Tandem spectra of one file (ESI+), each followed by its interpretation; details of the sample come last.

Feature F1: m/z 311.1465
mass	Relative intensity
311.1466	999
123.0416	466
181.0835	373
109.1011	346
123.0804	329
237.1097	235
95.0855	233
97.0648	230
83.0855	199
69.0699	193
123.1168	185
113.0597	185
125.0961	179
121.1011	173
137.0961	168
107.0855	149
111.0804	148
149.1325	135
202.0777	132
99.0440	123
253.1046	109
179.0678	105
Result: C14H24NaO6+; most likely C14H24O6 as [M+Na]+. No structure assigned. RT 769 s.
Peak formulas, by exact mass: m/z 69.0699 C5H9+; m/z 83.0855 C6H11+; m/z 95.0855 C7H11+; m/z 97.0648 C6H9O+; m/z 99.0440 C5H7O2+; m/z 107.0855 C8H11+; m/z 109.1011 C8H13+; m/z 111.0804 C7H11O+; m/z 113.0597 C6H9O2+ (loss of C8H15NaO4); m/z 123.0416 C5H8NaO2+ (loss of C9H16O4); m/z 123.1168 C9H15+ (loss of C5H9NaO6); m/z 125.0961 C8H13O+ (loss of C6H11NaO5); m/z 137.0961 C9H13O+ (loss of C5H11NaO5); m/z 149.1325 C11H17+ (loss of C3H7NaO6); m/z 179.0678 C8H12NaO3+ (loss of C6H12O3); m/z 181.0835 C8H14NaO3+ (loss of C6H10O3); m/z 237.1097 C11H18NaO4+ (loss of C3H6O2); m/z 253.1046 C11H18NaO5+ (loss of C3H6O); m/z 311.1466 C14H24NaO6+ (precursor)

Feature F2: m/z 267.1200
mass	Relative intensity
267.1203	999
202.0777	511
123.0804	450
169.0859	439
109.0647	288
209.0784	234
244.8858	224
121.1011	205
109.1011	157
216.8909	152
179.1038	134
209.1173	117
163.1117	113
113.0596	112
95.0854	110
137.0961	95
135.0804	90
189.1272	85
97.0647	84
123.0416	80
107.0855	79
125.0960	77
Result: C12H20NaO5+; most likely C12H20O5 as [M+Na]+. No structure assigned. RT 864 s.
Peak formulas, by exact mass: m/z 95.0854 C7H11+ (loss of C5H9NaO5); m/z 97.0647 C6H9O+ (loss of C6H11NaO4); m/z 107.0855 C8H11+ (loss of C4H9NaO5); m/z 109.0647 C7H9O+ (loss of C5H11NaO4); m/z 109.1011 C8H13+ (loss of C4H7NaO5); m/z 113.0596 C6H9O2+ (loss of C6H11NaO3); m/z 123.0416 C5H8NaO2+ (loss of C7H12O3); m/z 125.0960 C8H13O+ (loss of C4H7NaO4); m/z 135.0804 C9H11O+ (loss of C3H9NaO4); m/z 137.0961 C9H13O+ (loss of C3H7NaO4); m/z 163.1117 C11H15O+ (loss of CH5NaO4); m/z 169.0859 C9H13O3+ (loss of C3H7NaO2); m/z 179.1038 C9H16NaO2+ (loss of C3H4O3); m/z 209.0784 C9H14NaO4+ (loss of C3H6O); m/z 209.1173 C12H17O3+ (loss of H3NaO2); m/z 267.1203 C12H20NaO5+ (precursor)

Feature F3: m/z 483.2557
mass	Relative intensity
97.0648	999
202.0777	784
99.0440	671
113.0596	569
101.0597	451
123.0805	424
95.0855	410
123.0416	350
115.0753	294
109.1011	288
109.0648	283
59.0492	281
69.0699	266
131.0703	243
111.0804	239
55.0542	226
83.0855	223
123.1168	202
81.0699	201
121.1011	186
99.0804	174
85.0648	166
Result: Small ions: 131.0703 C6H11O3+, 123.1168 C9H15+, 115.0753 C6H11O2+, 113.0596 C6H9O2+, 111.0804 C7H11O+, 109.1011 C8H13+, 109.0648 C7H9O+, 101.0597 C5H9O2+, 99.0804 C6H11O+, 99.0440 C5H7O2+, 97.0648 C6H9O+, 95.0855 C7H11+, 85.0648 C5H9O+, 83.0855 C6H11+, 81.0699 C6H9+, 69.0699 C5H9+, 59.0492 C3H7O+, 55.0542 C4H7+. Formula candidates: C23H40NaO9+ (100% of fragment height). RT 837 s.

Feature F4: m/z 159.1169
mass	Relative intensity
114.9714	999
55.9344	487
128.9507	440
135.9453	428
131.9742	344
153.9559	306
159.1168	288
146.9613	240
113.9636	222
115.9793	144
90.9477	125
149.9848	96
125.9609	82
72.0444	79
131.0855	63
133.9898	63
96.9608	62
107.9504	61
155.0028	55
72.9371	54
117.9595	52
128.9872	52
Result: Ion formula probably C12H15+. This ion alone may not settle the call. Much of the strong signal is not assigned to this ion. RT 907 s.

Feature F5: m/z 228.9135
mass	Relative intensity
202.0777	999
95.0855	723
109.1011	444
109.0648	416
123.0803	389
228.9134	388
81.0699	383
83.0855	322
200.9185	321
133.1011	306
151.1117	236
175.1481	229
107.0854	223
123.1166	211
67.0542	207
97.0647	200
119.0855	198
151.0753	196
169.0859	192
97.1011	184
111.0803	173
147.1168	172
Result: Precursor loses CO to 200.9185. RT 906 s.

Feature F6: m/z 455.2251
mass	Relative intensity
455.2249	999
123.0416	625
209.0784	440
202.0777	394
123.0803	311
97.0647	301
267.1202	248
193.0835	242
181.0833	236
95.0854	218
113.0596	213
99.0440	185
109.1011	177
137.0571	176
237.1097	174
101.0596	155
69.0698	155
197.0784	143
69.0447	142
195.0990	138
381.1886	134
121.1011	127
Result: C21H36NaO9+; most likely C21H36O9 as [M+Na]+. No structure assigned. RT 833 s.
Peak formulas, by exact mass: m/z 69.0698 C5H9+; m/z 95.0854 C7H11+; m/z 97.0647 C6H9O+; m/z 99.0440 C5H7O2+; m/z 101.0596 C5H9O2+; m/z 109.1011 C8H13+; m/z 113.0596 C6H9O2+; m/z 123.0416 C5H8NaO2+; m/z 137.0571 C6H10NaO2+; m/z 181.0833 C8H14NaO3+; m/z 193.0835 C9H14NaO3+; m/z 195.0990 C9H16NaO3+; m/z 197.0784 C8H14NaO4+; m/z 209.0784 C9H14NaO4+; m/z 237.1097 C11H18NaO4+; m/z 267.1202 C12H20NaO5+ (loss of C9H16O4); m/z 381.1886 C18H30NaO7+ (loss of C3H6O2); m/z 455.2249 C21H36NaO9+ (precursor)

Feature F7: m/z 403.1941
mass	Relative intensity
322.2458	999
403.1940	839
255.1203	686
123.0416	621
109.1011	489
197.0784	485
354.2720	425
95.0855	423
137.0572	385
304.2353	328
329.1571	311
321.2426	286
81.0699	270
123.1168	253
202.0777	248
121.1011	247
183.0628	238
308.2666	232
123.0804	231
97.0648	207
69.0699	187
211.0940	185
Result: Small ions: 123.1168 C9H15+, 109.1011 C8H13+, 97.0648 C6H9O+, 95.0855 C7H11+, 81.0699 C6H9+, 69.0699 C5H9+. RT 647 s.

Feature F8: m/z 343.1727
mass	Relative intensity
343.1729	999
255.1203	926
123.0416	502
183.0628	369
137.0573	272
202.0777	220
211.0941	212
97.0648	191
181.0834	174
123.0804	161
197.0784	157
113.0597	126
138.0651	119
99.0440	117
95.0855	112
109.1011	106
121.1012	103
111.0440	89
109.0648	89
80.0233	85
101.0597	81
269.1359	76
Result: Ion formula probably C15H28NaO7+. RT 753 s.
Peak formulas, by exact mass: m/z 95.0855 C7H11+; m/z 97.0648 C6H9O+; m/z 99.0440 C5H7O2+; m/z 101.0597 C5H9O2+; m/z 109.0648 C7H9O+; m/z 109.1011 C8H13+; m/z 111.0440 C6H7O2+; m/z 113.0597 C6H9O2+; m/z 123.0416 C5H8NaO2+; m/z 137.0573 C6H10NaO2+; m/z 181.0834 C8H14NaO3+ (loss of C7H14O4); m/z 183.0628 C7H12NaO4+ (loss of C8H16O3); m/z 197.0784 C8H14NaO4+ (loss of C7H14O3); m/z 211.0941 C9H16NaO4+ (loss of C6H12O3); m/z 255.1203 C11H20NaO5+ (loss of C4H8O2); m/z 269.1359 C12H22NaO5+ (loss of C3H6O2); m/z 343.1729 C15H28NaO7+ (precursor)

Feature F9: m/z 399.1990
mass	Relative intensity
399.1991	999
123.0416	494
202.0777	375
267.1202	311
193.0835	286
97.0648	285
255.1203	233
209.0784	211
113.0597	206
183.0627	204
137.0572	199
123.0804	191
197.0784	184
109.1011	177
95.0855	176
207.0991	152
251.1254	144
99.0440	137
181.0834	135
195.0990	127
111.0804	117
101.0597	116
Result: C18H32NaO8+; most likely C18H32O8 as [M+Na]+. No structure assigned. RT 718 s.
Peak formulas, by exact mass: m/z 95.0855 C7H11+; m/z 97.0648 C6H9O+; m/z 99.0440 C5H7O2+; m/z 101.0597 C5H9O2+; m/z 109.1011 C8H13+; m/z 111.0804 C7H11O+; m/z 113.0597 C6H9O2+; m/z 123.0416 C5H8NaO2+; m/z 137.0572 C6H10NaO2+; m/z 181.0834 C8H14NaO3+; m/z 183.0627 C7H12NaO4+; m/z 193.0835 C9H14NaO3+; m/z 195.0990 C9H16NaO3+; m/z 197.0784 C8H14NaO4+; m/z 207.0991 C10H16NaO3+ (loss of C8H16O5); m/z 209.0784 C9H14NaO4+ (loss of C9H18O4); m/z 251.1254 C12H20NaO4+ (loss of C6H12O4); m/z 255.1203 C11H20NaO5+ (loss of C7H12O3); m/z 267.1202 C12H20NaO5+ (loss of C6H12O3); m/z 399.1991 C18H32NaO8+ (precursor)

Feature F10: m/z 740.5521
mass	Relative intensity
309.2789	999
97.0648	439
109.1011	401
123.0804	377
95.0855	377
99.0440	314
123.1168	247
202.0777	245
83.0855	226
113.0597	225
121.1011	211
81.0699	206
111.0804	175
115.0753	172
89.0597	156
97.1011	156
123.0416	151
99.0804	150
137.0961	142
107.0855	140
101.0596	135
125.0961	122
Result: Formula candidates: C38H78NO12+ (96% of fragment height). Under C38H78NO12+: fragments: 309.2789 C20H37O2+, 137.0961 C9H13O+, 125.0961 C8H13O+, 123.1168 C9H15+, 115.0753 C6H11O2+, 113.0597 C6H9O2+, 111.0804 C7H11O+, 109.1011 C8H13+, 107.0855 C8H11+, 101.0596 C5H9O2+, 99.0804 C6H11O+, 99.0440 C5H7O2+, 97.1011 C7H13+, 97.0648 C6H9O+, 95.0855 C7H11+, 89.0597 C4H9O2+, 83.0855 C6H11+, 81.0699 C6H9+. RT 690 s.

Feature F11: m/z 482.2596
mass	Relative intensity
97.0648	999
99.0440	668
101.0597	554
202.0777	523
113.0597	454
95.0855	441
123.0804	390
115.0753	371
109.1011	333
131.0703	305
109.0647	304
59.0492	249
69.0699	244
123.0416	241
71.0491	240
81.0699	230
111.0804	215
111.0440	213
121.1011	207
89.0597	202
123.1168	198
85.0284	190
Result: Ion formula probably C21H40NO11+. This spectrum alone may not be enough to confirm it. RT 792 s.
Peak formulas, by exact mass: m/z 59.0492 C3H7O+; m/z 69.0699 C5H9+; m/z 71.0491 C4H7O+; m/z 81.0699 C6H9+; m/z 85.0284 C4H5O2+; m/z 89.0597 C4H9O2+; m/z 95.0855 C7H11+; m/z 97.0648 C6H9O+; m/z 99.0440 C5H7O2+; m/z 101.0597 C5H9O2+; m/z 109.0647 C7H9O+; m/z 109.1011 C8H13+; m/z 111.0440 C6H7O2+; m/z 111.0804 C7H11O+; m/z 113.0597 C6H9O2+; m/z 115.0753 C6H11O2+; m/z 123.1168 C9H15+; m/z 131.0703 C6H11O3+

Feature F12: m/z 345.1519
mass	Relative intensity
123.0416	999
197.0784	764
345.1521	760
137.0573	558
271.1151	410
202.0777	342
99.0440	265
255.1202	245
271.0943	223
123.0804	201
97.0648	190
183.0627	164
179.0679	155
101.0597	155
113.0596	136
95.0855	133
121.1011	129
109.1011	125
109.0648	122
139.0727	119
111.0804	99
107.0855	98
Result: C14H26NaO8+; most likely C14H26O8 as [M+Na]+. No structure assigned. RT 817 s.
Peak formulas, by exact mass: m/z 95.0855 C7H11+; m/z 97.0648 C6H9O+; m/z 99.0440 C5H7O2+; m/z 101.0597 C5H9O2+; m/z 107.0855 C8H11+; m/z 109.0648 C7H9O+; m/z 109.1011 C8H13+; m/z 111.0804 C7H11O+; m/z 113.0596 C6H9O2+; m/z 123.0416 C5H8NaO2+; m/z 137.0573 C6H10NaO2+; m/z 139.0727 C6H12NaO2+; m/z 179.0679 C8H12NaO3+ (loss of C6H14O5); m/z 183.0627 C7H12NaO4+ (loss of C7H14O4); m/z 197.0784 C8H14NaO4+ (loss of C6H12O4); m/z 255.1202 C11H20NaO5+ (loss of C3H6O3); m/z 271.1151 C11H20NaO6+ (loss of C3H6O2); m/z 345.1521 C14H26NaO8+ (precursor)

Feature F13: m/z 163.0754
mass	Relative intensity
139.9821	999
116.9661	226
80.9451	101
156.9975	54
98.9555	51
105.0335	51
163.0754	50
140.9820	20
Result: Ion formula C10H11O2+; adduct and structure open. This scan alone may not settle the call. Much of the strong signal is not assigned to this ion. RT 897 s.

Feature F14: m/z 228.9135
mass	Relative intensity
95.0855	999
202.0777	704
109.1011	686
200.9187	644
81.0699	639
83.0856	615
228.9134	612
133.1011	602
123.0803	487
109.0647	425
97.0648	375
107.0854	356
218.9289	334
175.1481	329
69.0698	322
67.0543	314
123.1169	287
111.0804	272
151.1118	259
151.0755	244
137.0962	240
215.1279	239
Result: Precursor loses CO to 200.9187. RT 1019 s.

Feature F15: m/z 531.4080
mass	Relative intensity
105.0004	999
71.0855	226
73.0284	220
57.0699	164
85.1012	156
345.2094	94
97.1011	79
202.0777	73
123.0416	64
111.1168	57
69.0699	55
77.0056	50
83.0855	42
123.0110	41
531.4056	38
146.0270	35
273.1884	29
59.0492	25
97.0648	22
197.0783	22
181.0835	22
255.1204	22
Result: Likely CCCCCCCCCCCCOC(=O)CCSCCC(=O)OCCCCCCC(O)CCCCC or a close isomer (C30H58O5S, [M+H]+). Likely class: Carboxylic acids and derivatives. RT 841 s.
Peak formulas, by exact mass: m/z 57.0699 C4H9+; m/z 69.0699 C5H9+; m/z 71.0855 C5H11+; m/z 73.0284 C3H5O2+; m/z 77.0056 C2H5OS+; m/z 83.0855 C6H11+; m/z 85.1012 C6H13+; m/z 97.1011 C7H13+; m/z 105.0004 C3H5O2S+; m/z 111.1168 C8H15+; m/z 123.0110 C3H7O3S+; m/z 345.2094 C18H33O4S+ (loss of C12H26O); m/z 531.4056 C30H59O5S+ (precursor)
Possible structures for C30H58O5S [M+H]+ (probability): Didodecyl 3,3'-sulphinylbispropionate, CCCCCCCCCCCCOC(=O)CC[S+]([O-])CCC(=O)OCCCCCCCCCCCC, p=30%; CCCCCCCCCCCCOC(=O)CCSCCC(=O)OCCCCCCC(O)CCCCC, p=5%; CCCCCCCCCCCCOC(=O)CCSCC(O)C(=O)OCCCCCCCCCCCC, p=4%; CC(C)CCCCCCCCCOC(=O)CC[S+]([O-])CCC(=O)OCCCCCCCCCC(C)C (in silico), p=3%; CCCCCCCCCCCCOC(=O)CCSCCC(=O)OCCCCCCCCCCCCO (in silico), p=3%; something else, p=55%

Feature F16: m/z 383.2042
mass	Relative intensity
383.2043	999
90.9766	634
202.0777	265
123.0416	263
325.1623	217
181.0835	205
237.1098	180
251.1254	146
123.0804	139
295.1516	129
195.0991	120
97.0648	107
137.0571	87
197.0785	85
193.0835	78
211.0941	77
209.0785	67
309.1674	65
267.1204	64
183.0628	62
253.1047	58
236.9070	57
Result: Small ions: 97.0648 C6H9O+. RT 853 s.

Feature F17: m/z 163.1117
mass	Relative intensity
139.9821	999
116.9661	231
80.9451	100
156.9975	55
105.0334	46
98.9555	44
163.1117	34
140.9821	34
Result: Ion formula C11H15O+; adduct and structure open. May be an in-source fragment. Much of the strong signal is not assigned to this ion. RT 898 s.

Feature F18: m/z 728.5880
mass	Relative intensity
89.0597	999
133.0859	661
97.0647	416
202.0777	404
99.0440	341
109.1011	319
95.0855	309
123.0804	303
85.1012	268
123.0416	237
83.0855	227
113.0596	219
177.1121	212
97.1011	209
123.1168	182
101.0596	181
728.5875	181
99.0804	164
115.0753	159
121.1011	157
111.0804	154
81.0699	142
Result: C38H82NO11+; most likely C38H78O11 as [M+NH4]+. No structure assigned. RT 772 s.
Peak formulas, by exact mass: m/z 81.0699 C6H9+; m/z 83.0855 C6H11+; m/z 85.1012 C6H13+; m/z 95.0855 C7H11+; m/z 97.0647 C6H9O+; m/z 97.1011 C7H13+; m/z 99.0440 C5H7O2+; m/z 99.0804 C6H11O+; m/z 101.0596 C5H9O2+; m/z 109.1011 C8H13+; m/z 111.0804 C7H11O+; m/z 113.0596 C6H9O2+; m/z 115.0753 C6H11O2+; m/z 123.1168 C9H15+; m/z 728.5875 C38H82NO11+ (precursor)
Possible structures for C38H78O11 [M+NH4]+ (probability): CCCCCCCCCCCCCCCCCCOCCOCCOCCOCCOCCOCCOCCOCCOCCOCCO, p=40%; something else, p=60%

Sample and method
Source given for the study: environmental samples
Preparation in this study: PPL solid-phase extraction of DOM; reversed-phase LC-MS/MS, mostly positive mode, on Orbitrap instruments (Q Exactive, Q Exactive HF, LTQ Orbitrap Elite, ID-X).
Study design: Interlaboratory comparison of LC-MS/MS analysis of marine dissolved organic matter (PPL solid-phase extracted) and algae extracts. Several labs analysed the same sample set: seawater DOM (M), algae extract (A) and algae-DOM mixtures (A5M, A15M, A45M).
Sample metadata: method: laboratory 19; material: marine dissolved organic matter, PPL extract; extract: PPL solid-phase extraction
Title: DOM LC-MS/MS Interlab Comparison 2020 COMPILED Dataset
